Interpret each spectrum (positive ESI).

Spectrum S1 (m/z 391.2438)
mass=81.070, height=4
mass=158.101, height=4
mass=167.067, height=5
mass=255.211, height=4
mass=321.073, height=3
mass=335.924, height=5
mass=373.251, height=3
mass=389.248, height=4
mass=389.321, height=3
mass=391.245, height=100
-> Tentative composition C21H36NaO5+. This ion alone may not settle the call. tR 417 s.

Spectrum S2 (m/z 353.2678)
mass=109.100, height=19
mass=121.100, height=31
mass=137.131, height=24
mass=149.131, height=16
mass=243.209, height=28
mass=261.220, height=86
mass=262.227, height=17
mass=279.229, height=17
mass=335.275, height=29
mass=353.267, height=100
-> A weak lead: MG 18:3, C21H36O4, [M+H]+. tR 412 s.

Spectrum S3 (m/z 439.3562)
mass=149.131, height=14
mass=189.163, height=21 "C14H21+"
mass=191.180, height=25
mass=201.164, height=11 "C15H21+"
mass=203.178, height=24 "C15H23+"
mass=205.195, height=36 "C15H25+"
mass=247.168, height=19 "C16H23O2+"
mass=299.257, height=20
mass=413.024, height=17
mass=439.357, height=100 "C30H47O2+ (precursor)"
-> Composition C30H47O2+; not identified further. A better scan would help confirm this. Estimated probability 0.98. tR 408 s.
Ranked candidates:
  Oleanolic acid, CC1(C)CCC2(C(=O)O)CCC3(C)C(=CCC4C5(C)CCC(O)C(C)(C)C5CCC43C)C2C1 as [M+H-H2O]+ (0.09)
  CC1(C)CCC2(C(=O)O)CCC3(C)C(=CCC4C5(C)CC=CC(C)(C)C5CCC43C)C2C1 as [M+H]+ (0.06)
  Ursolic acid, CC1CCC2(C(=O)O)CCC3(C)C(=CCC4C5(C)CCC(O)C(C)(C)C5CCC43C)C2C1C as [M+H-H2O]+ (0.05)
  Ursolic acid (Malol), CC1CC(C(=O)O)C2CCC3(C)C(=CCC4C5(C)CCC(O)C(C)(C)C5CCC43C)C2C1C as [M+H-H2O]+ (0.04)
  Dulcioic acid, CC1C(C(=O)O)CCC2(C)CCC3(C)C(=CCC4C5(C)CCC(O)C(C)(C)C5CCC43C)C12 as [M+H-H2O]+ (0.03)
  not listed (0.73)

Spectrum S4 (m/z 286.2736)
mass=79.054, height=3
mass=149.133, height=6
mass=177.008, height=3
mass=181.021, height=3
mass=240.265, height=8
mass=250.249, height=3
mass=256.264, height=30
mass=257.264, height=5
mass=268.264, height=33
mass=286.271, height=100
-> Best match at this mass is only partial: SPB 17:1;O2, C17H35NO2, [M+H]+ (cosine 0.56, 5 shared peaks). Candidate ion formulas, none certain: C17H36NO2+ (score 0.91, explains 41%). Top candidate: [M+H]+ of C17H35NO2. Under C17H36NO2+: main product ions: 268.264 C17H34NO+, 256.264 C16H34NO+, 149.133 C11H17+, 79.054 C6H7+. Losses from the precursor: H2O to 268.264, CH2O to 256.264. tR 407 s.

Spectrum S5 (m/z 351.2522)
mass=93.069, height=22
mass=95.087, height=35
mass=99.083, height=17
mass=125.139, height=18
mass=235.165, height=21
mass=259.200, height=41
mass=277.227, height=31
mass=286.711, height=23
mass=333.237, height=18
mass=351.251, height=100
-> Tentative composition C21H35O4+. Some main peaks are unassigned, so the spectrum may be mixed. tR 425 s.

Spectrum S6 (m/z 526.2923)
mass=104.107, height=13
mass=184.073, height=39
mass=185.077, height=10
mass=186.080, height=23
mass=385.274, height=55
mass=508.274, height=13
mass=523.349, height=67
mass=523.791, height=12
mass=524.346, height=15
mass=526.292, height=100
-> Tentative composition C27H45NO7P+. tR 433 s.

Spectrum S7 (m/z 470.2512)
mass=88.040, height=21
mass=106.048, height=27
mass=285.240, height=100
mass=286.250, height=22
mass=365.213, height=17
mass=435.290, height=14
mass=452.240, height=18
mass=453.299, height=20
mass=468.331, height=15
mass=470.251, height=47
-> Tentative composition C20H41NO9P+. tR 394 s.

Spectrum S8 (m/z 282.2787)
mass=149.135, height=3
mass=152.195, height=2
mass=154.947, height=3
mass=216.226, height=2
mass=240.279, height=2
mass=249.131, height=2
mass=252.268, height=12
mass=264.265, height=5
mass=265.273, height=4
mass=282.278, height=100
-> Composition C18H36NO+; not identified further. tR 415 s.

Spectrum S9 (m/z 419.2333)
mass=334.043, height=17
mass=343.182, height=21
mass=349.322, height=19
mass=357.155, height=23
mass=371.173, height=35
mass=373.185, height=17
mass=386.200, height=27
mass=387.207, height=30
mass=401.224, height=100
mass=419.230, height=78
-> Losses from the precursor: CH4O to 387.207. tR 445 s.

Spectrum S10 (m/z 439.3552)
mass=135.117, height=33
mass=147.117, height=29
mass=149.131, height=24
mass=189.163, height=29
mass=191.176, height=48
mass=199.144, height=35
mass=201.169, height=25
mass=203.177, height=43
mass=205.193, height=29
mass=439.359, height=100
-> Small ions: 147.117 C11H15+, 135.117 C10H15+. tR 445 s.

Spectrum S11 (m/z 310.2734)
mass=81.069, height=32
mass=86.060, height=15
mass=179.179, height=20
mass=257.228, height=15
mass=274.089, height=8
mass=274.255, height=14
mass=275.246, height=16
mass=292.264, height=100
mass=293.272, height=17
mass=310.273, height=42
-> Composition C19H36NO2+; not identified further. A better scan would help confirm this. tR 393 s.

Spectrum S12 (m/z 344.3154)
mass=88.076, height=3 "C4H10NO+"
mass=252.267, height=2 "C17H34N+"
mass=264.269, height=3
mass=270.280, height=4
mass=282.278, height=22 "C18H36NO+"
mass=283.283, height=4
mass=300.289, height=33 "C18H38NO2+"
mass=301.292, height=6
mass=326.307, height=2
mass=344.315, height=100 "C20H42NO3+ (precursor)"
-> Composition C20H42NO3+; not identified further. A better scan would help confirm this. Estimated probability 0.97. tR 440 s.

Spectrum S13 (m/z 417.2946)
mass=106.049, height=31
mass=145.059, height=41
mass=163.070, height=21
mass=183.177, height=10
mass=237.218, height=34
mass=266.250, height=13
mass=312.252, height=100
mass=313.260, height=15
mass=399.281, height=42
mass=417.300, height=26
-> Small ions: 106.049 C3H8NO3+. tR 432 s.

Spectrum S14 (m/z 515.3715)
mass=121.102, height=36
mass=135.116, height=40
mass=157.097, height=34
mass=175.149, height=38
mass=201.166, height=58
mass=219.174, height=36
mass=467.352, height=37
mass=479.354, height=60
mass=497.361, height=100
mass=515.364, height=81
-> Losses from the precursor: H2O to 497.361. Small ions: 157.097 C7H13N2O2+, 135.116 C10H15+. tR 395 s.

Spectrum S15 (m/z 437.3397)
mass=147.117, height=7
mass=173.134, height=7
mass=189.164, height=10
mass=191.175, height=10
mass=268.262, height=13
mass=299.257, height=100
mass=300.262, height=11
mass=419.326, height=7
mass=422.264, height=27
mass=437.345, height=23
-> Candidate ion formulas, none certain: C22H49N2O4S+ (score 0.13, explains 63%). Small ions: 147.117 C11H15+. tR 419 s.

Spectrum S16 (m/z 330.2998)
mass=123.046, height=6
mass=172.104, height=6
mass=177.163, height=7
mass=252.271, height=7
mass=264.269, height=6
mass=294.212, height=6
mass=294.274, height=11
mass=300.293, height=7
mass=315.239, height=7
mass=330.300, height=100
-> Tentative composition C19H40NO3+. tR 427 s.

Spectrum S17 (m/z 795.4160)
mass=141.017, height=27 "C6H5O4+"
mass=159.027, height=35 "C6H7O5+"
mass=191.180, height=55
mass=203.179, height=52 "C15H23+"
mass=249.185, height=18 "C16H25O2+"
mass=263.037, height=16
mass=281.049, height=33 "C9H13O10+"
mass=339.054, height=23 "C11H15O12+"
mass=439.357, height=100 "C30H47O2+"
mass=440.359, height=32
-> C41H63O15+; most likely C41H62O15 as [M+H]+. No structure assigned. A better scan would help confirm this. Estimated probability 0.81. tR 409 s.
Ranked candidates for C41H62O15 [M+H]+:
  Betavulgaroside IV, CC1(C)CCC2(C(=O)O)CCC3(C)C(=CCC4C5(C)CCC(OC6OC(C(=O)O)C(O)C(OC(OCC(=O)O)C(O)C(=O)O)C6O)C(C)(C)C5CCC43C)C2C1 (0.31)
  not listed (0.69)

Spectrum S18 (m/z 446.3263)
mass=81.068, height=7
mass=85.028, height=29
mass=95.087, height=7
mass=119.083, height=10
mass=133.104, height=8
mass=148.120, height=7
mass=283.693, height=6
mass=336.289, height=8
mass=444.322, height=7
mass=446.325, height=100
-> Composition C27H44NO4+; not identified further. tR 432 s.

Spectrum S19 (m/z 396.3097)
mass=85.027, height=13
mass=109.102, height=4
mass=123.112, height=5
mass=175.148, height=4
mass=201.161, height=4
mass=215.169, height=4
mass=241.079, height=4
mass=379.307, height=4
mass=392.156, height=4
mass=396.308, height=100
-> Tentative composition C23H42NO4+. tR 410 s.

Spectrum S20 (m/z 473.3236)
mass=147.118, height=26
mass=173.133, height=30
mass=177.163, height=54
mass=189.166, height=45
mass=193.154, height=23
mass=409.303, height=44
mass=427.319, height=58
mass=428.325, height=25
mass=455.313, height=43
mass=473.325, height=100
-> Composition C29H45O5+; not identified further. A better scan would help confirm this. tR 400 s.

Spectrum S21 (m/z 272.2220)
mass=83.084, height=9
mass=90.055, height=100 "C3H8NO2+"
mass=91.056, height=9
mass=111.080, height=9 "C7H11O+"
mass=111.121, height=9
mass=123.118, height=15
mass=136.929, height=9
mass=203.186, height=9
mass=237.218, height=14
mass=272.226, height=21
-> C15H30NO3+; most likely C15H29NO3 as [M+H]+. No structure assigned. Class: Carboxylic acids and derivatives. Estimated probability 0.81. tR 436 s.

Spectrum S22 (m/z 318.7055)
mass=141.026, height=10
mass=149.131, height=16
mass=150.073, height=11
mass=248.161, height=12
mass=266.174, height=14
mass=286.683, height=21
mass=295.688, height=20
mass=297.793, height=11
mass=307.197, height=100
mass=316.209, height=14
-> No confident match or formula. tR 431 s.

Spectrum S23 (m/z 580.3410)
mass=76.021, height=10 "C2H6NS+"
mass=81.070, height=8 "C6H9+"
mass=137.133, height=5 "C10H17+"
mass=149.130, height=6
mass=162.022, height=19 "C5H8NO3S+"
mass=179.047, height=53
mass=233.059, height=15
mass=308.090, height=27
mass=451.302, height=9
mass=580.341, height=100 "C30H50N3O6S+ (precursor)"
-> Tentatively CC(C)=CCCC(C)=CCCC(C)=CCCC(C)=CCSCC(NC(=O)CCC(N)C(=O)O)C(=O)NCC(=O)O or a related isomer (C30H49N3O6S, [M+H]+). Estimated probability 0.63. tR 442 s.
Ranked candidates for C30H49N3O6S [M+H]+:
  CC(C)=CCCC(C)=CCCC(C)=CCCC(C)=CCSCC(NC(=O)CCC(N)C(=O)O)C(=O)NCC(=O)O (0.63)
  CC(C)=CCCC(C)=CCCC(C)=CCCC(C)=CCNC(CCC(=O)NC(CS)C(=O)NCC(=O)O)C(=O)O (0.09)
  not listed (0.28)

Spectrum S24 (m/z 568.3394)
mass=104.107, height=41 "C5H14NO+"
mass=124.998, height=11
mass=184.075, height=98 "C12H10NO+"
mass=191.141, height=8
mass=199.122, height=8
mass=507.253, height=9
mass=544.330, height=8
mass=565.276, height=12
mass=565.352, height=9
mass=568.338, height=100 "C30H51NO7P+ (precursor)"
-> Likely the lipid LPC 22:6 (C30H50NO7P, [M+H]+). Estimated probability 0.75. tR 437 s.

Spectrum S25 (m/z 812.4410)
mass=189.161, height=18
mass=191.179, height=20 "C14H23+"
mass=201.163, height=20 "C15H21+"
mass=203.180, height=17
mass=205.194, height=35 "C15H25+"
mass=247.170, height=17
mass=439.355, height=100 "C30H47O2+"
mass=440.361, height=34
mass=810.431, height=38
mass=812.436, height=31
-> C41H66NO15+; most likely C41H62O15 as [M+NH4]+. No structure assigned. Class: Prenol lipids. Estimated probability 0.89. tR 410 s.
Ranked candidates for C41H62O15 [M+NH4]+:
  Betavulgaroside IV, CC1(C)CCC2(C(=O)O)CCC3(C)C(=CCC4C5(C)CCC(OC6OC(C(=O)O)C(O)C(OC(OCC(=O)O)C(O)C(=O)O)C6O)C(C)(C)C5CCC43C)C2C1 (0.48)
  CC1C(OC2OC(C(=O)O)C(O)C(O)C2OC2OC(C(=O)O)C(O)C(O)C2O)CCC2(C)C1CCC1(C)C2CC=C2C3CC(C)(C(=O)O)CCC3(C)CCC21C (0.09)
  not listed (0.43)

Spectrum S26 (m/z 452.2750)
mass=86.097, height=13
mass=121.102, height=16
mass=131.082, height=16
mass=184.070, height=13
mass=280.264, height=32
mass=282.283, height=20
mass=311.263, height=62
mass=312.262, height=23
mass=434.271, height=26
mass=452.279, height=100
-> Small ions: 86.097 C5H12N+. tR 413 s.

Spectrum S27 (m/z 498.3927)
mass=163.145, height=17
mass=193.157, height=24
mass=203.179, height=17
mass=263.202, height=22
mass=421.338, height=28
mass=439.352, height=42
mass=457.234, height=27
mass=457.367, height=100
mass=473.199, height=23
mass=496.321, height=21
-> Tentative composition C32H52NO3+. tR 432 s.

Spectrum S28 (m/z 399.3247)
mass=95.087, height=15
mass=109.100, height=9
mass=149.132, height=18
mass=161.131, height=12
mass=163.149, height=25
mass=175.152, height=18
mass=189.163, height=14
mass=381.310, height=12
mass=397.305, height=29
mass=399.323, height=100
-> Tentative composition C27H43O2+. tR 431 s.

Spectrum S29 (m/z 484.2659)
mass=88.039, height=13 "C3H6NO2+"
mass=106.050, height=11 "C3H8NO3+"
mass=155.009, height=8 "C3H8O5P+"
mass=173.020, height=9 "C3H10O6P+"
mass=299.258, height=100 "C18H35O3+"
mass=300.262, height=19
mass=312.253, height=12 "C18H34NO3+"
mass=379.223, height=19 "C18H36O6P+"
mass=466.260, height=15
mass=484.267, height=28 "C21H43NO9P+ (precursor)"
-> A weak lead: LPS 15:0, C21H42NO9P, [M+H]+. Estimated probability 0.54. tR 411 s.

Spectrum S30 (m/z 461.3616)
mass=175.148, height=13 "C13H19+"
mass=177.164, height=20 "C13H21+"
mass=189.162, height=14 "C14H21+"
mass=367.300, height=47
mass=368.301, height=14
mass=407.330, height=17 "C29H43O+"
mass=425.339, height=74 "C29H45O2+"
mass=426.344, height=17
mass=443.351, height=100 "C29H47O3+"
mass=444.352, height=19
-> C29H49O4+; most likely C29H48O4 as [M+H]+. No structure assigned. Estimated probability 0.82. tR 399 s.

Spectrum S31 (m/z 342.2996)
mass=88.075, height=7 "C4H10NO+"
mass=233.227, height=2 "C17H29+"
mass=251.238, height=2
mass=262.250, height=3
mass=280.263, height=14 "C18H34NO+"
mass=298.274, height=31 "C18H36NO2+"
mass=299.275, height=5
mass=306.279, height=2 "C20H36NO+"
mass=324.289, height=2 "C20H38NO2+"
mass=342.299, height=100 "C20H40NO3+ (precursor)"
-> C20H40NO3+; most likely C20H39NO3 as [M+H]+. No structure assigned. Estimated probability 0.82. tR 419 s.
Ranked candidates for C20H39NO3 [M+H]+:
  4-(2-aminoethyl)-2-(1-hydroxyethyl)hexadec-9-enoic acid, CCCCCCC=CCCCCC(CCN)CC(C(=O)O)C(C)O (0.07)
  CCCCCCC=CCCCC(CCC(C(=O)O)C(C)O)CNC (0.05)
  not listed (0.88)

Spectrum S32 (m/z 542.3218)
mass=86.095, height=7
mass=104.106, height=35 "C5H14NO+"
mass=146.979, height=10
mass=337.272, height=9
mass=473.199, height=6
mass=483.248, height=73 "C23H41NaO7P+"
mass=484.251, height=16
mass=539.314, height=24
mass=539.816, height=10
mass=542.320, height=100 "C26H50NNaO7P+ (precursor)"
-> A weak lead: LPC 18:2, C26H50NO7P, [M+Na]+. A better scan would help confirm this. Estimated probability 0.67. tR 433 s.

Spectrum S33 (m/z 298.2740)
mass=95.085, height=5 "C7H11+"
mass=114.089, height=4
mass=137.130, height=5
mass=250.252, height=6 "C17H32N+"
mass=280.262, height=100 "C18H34NO+"
mass=281.268, height=17
mass=282.279, height=7
mass=298.273, height=13 "C18H36NO2+ (precursor)"
-> Composition C18H36NO2+; not identified further. A better scan would help confirm this. Estimated probability 0.97. tR 395 s.

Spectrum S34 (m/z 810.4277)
mass=189.163, height=14 "C14H21+"
mass=191.178, height=12 "C14H23+"
mass=201.163, height=25 "C15H21+"
mass=203.181, height=24
mass=205.193, height=30
mass=247.171, height=18
mass=393.346, height=14
mass=439.357, height=100 "C30H47O2+"
mass=440.361, height=31
mass=810.423, height=34 "C41H64NO15+ (precursor)"
-> Tentative composition C41H64NO15+. Estimated probability 0.62. tR 411 s.
Ranked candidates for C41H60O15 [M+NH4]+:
  Betavulgaroside II, CC1(C)CCC2(C(=O)O)CCC3(C)C(=CCC4C5(C)CCC(OC6OC(C(=O)O)C7OC(O)(C(=O)O)C(OCC(=O)O)OC7C6O)C(C)(C)C5CCC43C)C2C1 (0.19)
  CC1(C)CCC2(C(=O)OC3OC(C(=O)O)C(O)C(O)C3O)CCC3(C)C(=CCC4C5(C)CCC(OC6OC(C(=O)O)C(=O)OC6O)C(C)(C)C5CCC43C)C2C1 (in silico) (0.03)
  not listed (0.78)

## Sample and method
Source: Mus musculus
Mass spectrometer: maXis
Health: autism spectrum disorder model
Project: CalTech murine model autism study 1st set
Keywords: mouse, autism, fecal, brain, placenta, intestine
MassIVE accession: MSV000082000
